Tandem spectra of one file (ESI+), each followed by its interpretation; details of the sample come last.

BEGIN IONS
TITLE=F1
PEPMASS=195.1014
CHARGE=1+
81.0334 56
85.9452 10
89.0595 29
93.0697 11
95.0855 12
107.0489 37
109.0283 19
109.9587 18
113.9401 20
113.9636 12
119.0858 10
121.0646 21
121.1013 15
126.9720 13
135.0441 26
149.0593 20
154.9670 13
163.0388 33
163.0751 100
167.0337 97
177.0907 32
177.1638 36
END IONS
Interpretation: C11H15O3+; most likely C11H14O3 as [M+H]+. No structure assigned. Retention time: 173 s.
Annotated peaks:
- 81.0334 = C5H5O+ (C6H10O2 lost)
- 93.0697 = C7H9+ (C4H6O3 lost)
- 95.0855 = C7H11+ (C4H4O3 lost)
- 107.0489 = C7H7O+ (C4H8O2 lost)
- 109.0283 = C6H5O2+ (C5H10O lost)
- 119.0858 = C9H11+ (C2H4O3 lost)
- 121.0646 = C8H9O+ (C3H6O2 lost)
- 121.1013 = C9H13+ (C2H2O3 lost)
- 135.0441 = C8H7O2+ (C3H8O lost)
- 149.0593 = C9H9O2+ (C2H6O lost)
- 163.0751 = C10H11O2+ (CH4O lost)
- 177.0907 = C11H13O2+ (H2O lost)

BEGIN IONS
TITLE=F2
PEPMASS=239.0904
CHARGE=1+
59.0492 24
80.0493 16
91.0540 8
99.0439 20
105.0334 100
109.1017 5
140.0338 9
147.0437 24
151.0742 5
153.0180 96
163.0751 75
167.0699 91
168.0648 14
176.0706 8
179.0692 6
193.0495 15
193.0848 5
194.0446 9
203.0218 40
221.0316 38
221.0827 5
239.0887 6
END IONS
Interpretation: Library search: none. Candidate ion formulas, none certain: C12H15O5+ (61% of fragment height). Top candidate: [M+H]+ of C12H14O5. If C12H15O5+: fragments: 193.0848 C11H13O3+, 193.0495 C10H9O4+, 179.0692 C10H11O3+, 167.0699 C9H11O3+, 163.0751 C10H11O2+, 153.0180 C7H5O4+, 151.0742 C9H11O2+, 147.0437 C9H7O2+, 109.1017 C8H13+, 105.0334 C7H5O+, 99.0439 C5H7O2+, 91.0540 C7H7+, 59.0492 C3H7O+. Mass differences fit C2H6O to 193.0495. Retention time: 168 s.

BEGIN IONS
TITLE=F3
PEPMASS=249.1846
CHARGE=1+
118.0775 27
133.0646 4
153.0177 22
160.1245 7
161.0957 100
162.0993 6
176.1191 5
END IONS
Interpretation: C16H25O2+; most likely C16H24O2 as [M+H]+. No structure assigned. Retention time: 170 s.
Annotated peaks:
- 118.0775 = C9H10+•
- 133.0646 = C9H9O+ (C7H16O lost)
- 161.0957 = C11H13O+ (C5H12O lost)

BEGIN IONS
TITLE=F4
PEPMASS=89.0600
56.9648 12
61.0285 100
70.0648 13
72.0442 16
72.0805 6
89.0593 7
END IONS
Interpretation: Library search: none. No confident formula. Mass differences fit C2H4 to 61.0285. Small ions: 61.0285 C2H5O2+. Retention time: 169 s.

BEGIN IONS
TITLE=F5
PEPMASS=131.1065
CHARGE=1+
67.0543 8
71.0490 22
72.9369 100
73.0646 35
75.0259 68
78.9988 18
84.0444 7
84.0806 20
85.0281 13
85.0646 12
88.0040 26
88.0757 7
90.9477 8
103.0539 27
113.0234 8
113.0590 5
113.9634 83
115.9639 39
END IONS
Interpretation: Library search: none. No confident formula. Mass differences fit C2H6O to 85.0646. Small ions: 88.0757 C4H10NO+, 85.0646 C5H9O+, 84.0806 C5H10N+, 73.0646 C4H9O+, 71.0490 C4H7O+. Retention time: 169 s.

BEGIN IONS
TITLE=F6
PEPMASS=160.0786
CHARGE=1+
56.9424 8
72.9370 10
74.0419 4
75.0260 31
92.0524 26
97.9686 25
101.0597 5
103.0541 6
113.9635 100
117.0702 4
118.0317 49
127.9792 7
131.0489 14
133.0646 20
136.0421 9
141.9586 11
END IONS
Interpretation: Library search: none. No confident formula. Mass differences fit C3H6 to 118.0317. Retention time: 172 s.

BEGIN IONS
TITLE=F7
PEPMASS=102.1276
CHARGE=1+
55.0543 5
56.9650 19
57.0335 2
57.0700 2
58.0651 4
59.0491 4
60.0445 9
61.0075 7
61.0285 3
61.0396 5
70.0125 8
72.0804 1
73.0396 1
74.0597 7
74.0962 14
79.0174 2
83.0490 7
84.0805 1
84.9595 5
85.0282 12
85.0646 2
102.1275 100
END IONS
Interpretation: The ion is C6H16N+. Retention time: 170 s.

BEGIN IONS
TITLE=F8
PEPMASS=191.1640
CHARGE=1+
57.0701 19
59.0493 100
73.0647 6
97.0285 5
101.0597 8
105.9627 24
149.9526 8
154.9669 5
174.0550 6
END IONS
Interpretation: C10H23O3+; most likely C10H22O3 as [M+H]+. No structure assigned. Retention time: 170 s.
Annotated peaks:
- 57.0701 = C4H9+ (C6H14O3 lost)
- 59.0493 = C3H7O+ (C7H16O2 lost)
- 73.0647 = C4H9O+ (C6H14O2 lost)
- 101.0597 = C5H9O2+ (C5H14O lost)
Candidates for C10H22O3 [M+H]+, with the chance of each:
- 1-(1-butoxypropan-2-yloxy)propan-2-ol, CCCCOCC(C)OCC(C)O: 0.18
- 2-(2-butoxypropoxy)propan-1-ol, CCCCOC(C)COC(C)CO: 0.05
- other: 0.77

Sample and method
Listed for the study as a whole: Bacteria, Fungi
Mass spectrometer: Q Exactive Plus
Extract: 50% methanol soak
Material: wood shavings extract
Method: reverse phase LC-MS/MS, Q Exactive Plus
Title: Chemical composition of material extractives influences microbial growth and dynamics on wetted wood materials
Keywords: metabolomics, built environment, wood
Accession: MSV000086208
